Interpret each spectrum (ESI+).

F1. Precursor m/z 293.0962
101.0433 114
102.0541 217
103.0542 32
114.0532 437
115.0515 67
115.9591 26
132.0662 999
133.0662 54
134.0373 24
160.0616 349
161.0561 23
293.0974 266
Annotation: [M+H]+ of C10H16N2O8: EDTA, O=C(O)CN(CCN(CC(=O)O)CC(=O)O)CC(=O)O. It comes off at 4.7 min.

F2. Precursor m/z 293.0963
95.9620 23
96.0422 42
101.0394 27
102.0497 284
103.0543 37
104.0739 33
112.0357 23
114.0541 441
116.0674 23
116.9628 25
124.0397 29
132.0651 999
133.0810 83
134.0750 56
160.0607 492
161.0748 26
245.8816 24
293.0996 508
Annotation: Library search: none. Formula: undetermined. By mass alone: 132.0651 C5H10NO3+, 114.0541 C5H8NO2+. It comes off at 4.7 min.

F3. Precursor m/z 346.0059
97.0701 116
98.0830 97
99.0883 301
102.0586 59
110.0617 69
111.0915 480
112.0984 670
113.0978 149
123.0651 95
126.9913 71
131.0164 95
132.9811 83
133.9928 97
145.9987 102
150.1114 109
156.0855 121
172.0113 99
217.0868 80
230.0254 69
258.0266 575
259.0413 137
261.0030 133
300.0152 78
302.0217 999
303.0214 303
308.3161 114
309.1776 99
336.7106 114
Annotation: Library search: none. Formula: undetermined. By mass alone: 111.0915 C6H11N2+. It comes off at 4.9 min.

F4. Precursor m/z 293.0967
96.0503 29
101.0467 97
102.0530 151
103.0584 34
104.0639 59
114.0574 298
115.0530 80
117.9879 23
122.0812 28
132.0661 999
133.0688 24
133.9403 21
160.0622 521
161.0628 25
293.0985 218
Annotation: Ion formula probably C10H17N2O8+. This scan alone may not settle the call. It comes off at 4.9 min.

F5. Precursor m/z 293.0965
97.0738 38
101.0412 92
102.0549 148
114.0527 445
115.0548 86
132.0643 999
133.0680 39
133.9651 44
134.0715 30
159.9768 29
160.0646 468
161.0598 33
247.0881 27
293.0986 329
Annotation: Tentatively EDTA, O=C(O)CN(CCN(CC(=O)O)CC(=O)O)CC(=O)O (C10H16N2O8, [M+H]+). This scan alone may not settle the call. Estimated probability 0.67. It comes off at 4.9 min.
Structure candidates for C10H16N2O8 [M+H]+, most likely first: EDTA, O=C(O)CN(CCN(CC(=O)O)CC(=O)O)CC(=O)O (0.67); O=CC(O)N(CCN(CC(=O)O)CC(=O)O)CC(=O)O (0.04); CC(=O)ON(CCN(CC(=O)O)CC(=O)O)CC(=O)O (0.04); O=COCN(CCN(CC(=O)O)CC(=O)O)CC(=O)O (0.03); not listed (0.22)
Assigned peaks: 293.0986 precursor; 132.0643 C5H10NO3+; 102.0549 C4H8NO2+

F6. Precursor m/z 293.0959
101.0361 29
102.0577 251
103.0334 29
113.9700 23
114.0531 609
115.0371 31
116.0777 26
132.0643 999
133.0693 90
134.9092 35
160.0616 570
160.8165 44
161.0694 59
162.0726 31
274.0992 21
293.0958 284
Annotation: Tentatively EDTA, O=C(O)CN(CCN(CC(=O)O)CC(=O)O)CC(=O)O (C10H16N2O8, [M+H]+). Class: Carboxylic acids and derivatives. This scan alone may not settle the call. Estimated probability 0.62. It comes off at 5.0 min.
Structure candidates for C10H16N2O8 [M+H]+, most likely first: EDTA, O=C(O)CN(CCN(CC(=O)O)CC(=O)O)CC(=O)O (0.62); O=COCN(CCN(CC(=O)O)CC(=O)O)COC=O (0.06); O=COCN(CCN(CC(=O)O)CC(=O)O)CC(=O)O (0.04); CC(=O)ON(CCN(CC(=O)O)CC(=O)O)CC(=O)O (0.04); O=CC(O)N(CCN(CC(=O)O)CC(=O)O)CC(=O)O (0.03); not listed (0.21)
Assigned peaks: 293.0958 precursor; 161.0694 C9H9N2O+; 160.0616 C9H8N2O+•; 132.0643 C5H10NO3+

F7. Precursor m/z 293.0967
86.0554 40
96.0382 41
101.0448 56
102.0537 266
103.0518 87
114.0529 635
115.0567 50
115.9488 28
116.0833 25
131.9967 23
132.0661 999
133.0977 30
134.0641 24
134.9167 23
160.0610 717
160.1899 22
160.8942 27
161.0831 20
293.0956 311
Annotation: The ion is C10H17N2O8+. This scan alone may not settle the call. It comes off at 5.1 min.

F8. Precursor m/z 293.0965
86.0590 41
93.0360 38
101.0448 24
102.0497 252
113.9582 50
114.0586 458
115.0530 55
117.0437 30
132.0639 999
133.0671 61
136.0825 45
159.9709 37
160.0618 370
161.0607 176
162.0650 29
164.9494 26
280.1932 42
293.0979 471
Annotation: Tentatively EDTA, O=C(O)CN(CCN(CC(=O)O)CC(=O)O)CC(=O)O (C10H16N2O8, [M+H]+). Class: Carboxylic acids and derivatives. This scan alone may not settle the call. Estimated probability 0.64. It comes off at 5.1 min.
Structure candidates for C10H16N2O8 [M+H]+, most likely first: EDTA, O=C(O)CN(CCN(CC(=O)O)CC(=O)O)CC(=O)O (0.64); O=COCN(CCN(CC(=O)O)CC(=O)O)COC=O (0.06); O=COCN(CCN(CC(=O)O)CC(=O)O)CC(=O)O (0.04); CC(=O)ON(CCN(CC(=O)O)CC(=O)O)CC(=O)O (0.04); O=CC(O)N(CCN(CC(=O)O)CC(=O)O)CC(=O)O (0.03); not listed (0.19)
Assigned peaks: 293.0979 precursor; 160.0618 C9H8N2O+•; 132.0639 C5H10NO3+; 115.0530 C9H7+; 86.0590 C4H8NO+

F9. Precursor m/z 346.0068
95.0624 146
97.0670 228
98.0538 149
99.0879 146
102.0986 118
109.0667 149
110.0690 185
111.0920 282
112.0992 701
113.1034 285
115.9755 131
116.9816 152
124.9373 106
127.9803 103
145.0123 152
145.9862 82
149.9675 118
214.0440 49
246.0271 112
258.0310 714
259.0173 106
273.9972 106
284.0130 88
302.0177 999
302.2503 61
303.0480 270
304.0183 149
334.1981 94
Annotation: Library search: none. Formula: undetermined. Precursor loses CO2 to 302.0177. By mass alone: 111.0920 C6H11N2+. It comes off at 5.1 min.

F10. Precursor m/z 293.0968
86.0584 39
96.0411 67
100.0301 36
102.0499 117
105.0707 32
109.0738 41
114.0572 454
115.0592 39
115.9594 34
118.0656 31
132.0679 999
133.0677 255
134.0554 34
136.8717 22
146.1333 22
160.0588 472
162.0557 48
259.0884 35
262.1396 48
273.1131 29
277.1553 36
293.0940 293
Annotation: Tentatively EDTA, O=C(O)CN(CCN(CC(=O)O)CC(=O)O)CC(=O)O (C10H16N2O8, [M+H]+). Class: Carboxylic acids and derivatives. This scan alone may not settle the call. Estimated probability 0.68. It comes off at 5.1 min.
Structure candidates for C10H16N2O8 [M+H]+, most likely first: EDTA, O=C(O)CN(CCN(CC(=O)O)CC(=O)O)CC(=O)O (0.68); O=CC(O)N(CCN(CC(=O)O)CC(=O)O)CC(=O)O (0.05); not listed (0.27)
Assigned peaks: 293.0940 precursor; 160.0588 C6H10NO4+; 132.0679 C8H8N2+•

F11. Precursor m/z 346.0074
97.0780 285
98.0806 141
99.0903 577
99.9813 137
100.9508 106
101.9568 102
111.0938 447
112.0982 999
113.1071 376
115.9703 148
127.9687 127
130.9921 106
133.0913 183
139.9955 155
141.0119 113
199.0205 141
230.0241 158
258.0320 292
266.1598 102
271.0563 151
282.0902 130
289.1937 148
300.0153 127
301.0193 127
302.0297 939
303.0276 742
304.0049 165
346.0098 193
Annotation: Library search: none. Formula: undetermined. By mass alone: 113.1071 C6H13N2+, 99.0903 C5H11N2+. It comes off at 5.6 min.

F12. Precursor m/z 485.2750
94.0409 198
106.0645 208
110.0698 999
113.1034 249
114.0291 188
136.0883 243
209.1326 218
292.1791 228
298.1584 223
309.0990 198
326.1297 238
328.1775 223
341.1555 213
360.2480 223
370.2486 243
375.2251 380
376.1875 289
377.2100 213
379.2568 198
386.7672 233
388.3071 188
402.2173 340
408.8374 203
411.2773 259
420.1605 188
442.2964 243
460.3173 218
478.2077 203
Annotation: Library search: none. Formula: undetermined. Precursor loses C2H2O3 to 411.2773. By mass alone: 106.0645 C7H8N+. It comes off at 6.5 min.

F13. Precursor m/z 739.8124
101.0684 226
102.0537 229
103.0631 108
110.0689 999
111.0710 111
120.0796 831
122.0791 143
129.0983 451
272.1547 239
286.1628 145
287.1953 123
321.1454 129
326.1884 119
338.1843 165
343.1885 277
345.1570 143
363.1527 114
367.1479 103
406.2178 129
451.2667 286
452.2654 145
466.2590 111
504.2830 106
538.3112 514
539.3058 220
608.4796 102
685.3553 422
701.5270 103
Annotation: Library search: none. Formula: undetermined. By mass alone: 102.0537 C4H8NO2+. It comes off at 6.8 min.

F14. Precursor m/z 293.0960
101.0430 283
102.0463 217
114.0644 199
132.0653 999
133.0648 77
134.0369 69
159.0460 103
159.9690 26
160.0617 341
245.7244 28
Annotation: Likely EDTA, O=C(O)CN(CCN(CC(=O)O)CC(=O)O)CC(=O)O (C10H16N2O8, [M+H]+). Class: Carboxylic acids and derivatives. Estimated probability 0.84. It comes off at 6.9 min.
Structure candidates for C10H16N2O8 [M+H]+, most likely first: EDTA, O=C(O)CN(CCN(CC(=O)O)CC(=O)O)CC(=O)O (0.84); not listed (0.16)
Assigned peaks: 160.0617 C9H8N2O+•; 133.0648 C9H9O+; 132.0653 C5H10NO3+; 102.0463 C8H6+•

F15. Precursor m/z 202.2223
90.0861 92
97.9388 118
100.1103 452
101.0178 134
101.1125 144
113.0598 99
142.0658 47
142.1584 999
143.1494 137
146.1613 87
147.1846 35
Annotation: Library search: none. Formula: undetermined. Precursor loses C3H9N to 143.1494. It comes off at 7.0 min.

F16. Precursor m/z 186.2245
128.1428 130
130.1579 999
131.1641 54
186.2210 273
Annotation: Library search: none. Formula: undetermined. It comes off at 7.1 min.

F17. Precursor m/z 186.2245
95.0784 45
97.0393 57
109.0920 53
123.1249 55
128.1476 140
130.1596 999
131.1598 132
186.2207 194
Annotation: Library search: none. Formula: undetermined. It comes off at 7.2 min.

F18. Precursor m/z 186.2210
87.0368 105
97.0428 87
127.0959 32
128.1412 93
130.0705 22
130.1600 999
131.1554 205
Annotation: The ion is C12H28N+. This scan alone may not settle the call. It comes off at 7.4 min.

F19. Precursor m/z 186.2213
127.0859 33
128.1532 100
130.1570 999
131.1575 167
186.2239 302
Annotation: Ion formula probably C12H28N+. This scan alone may not settle the call. Much of the strong signal is not assigned to this ion. It comes off at 7.4 min.

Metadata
Sample origin: Homo sapiens
Instrument: micrOTOF-Q II
Study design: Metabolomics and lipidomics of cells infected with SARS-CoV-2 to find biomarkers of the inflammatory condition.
Method: HPLC-MS, micrOTOF-Q II
Dataset: Study on the metabolomics and lipidomics approach of cells infected by SARS-CoV-2 virus (Brazil)
Keywords: mass spectrometry, metabolomics, lipidomics, SARS-CoV-2
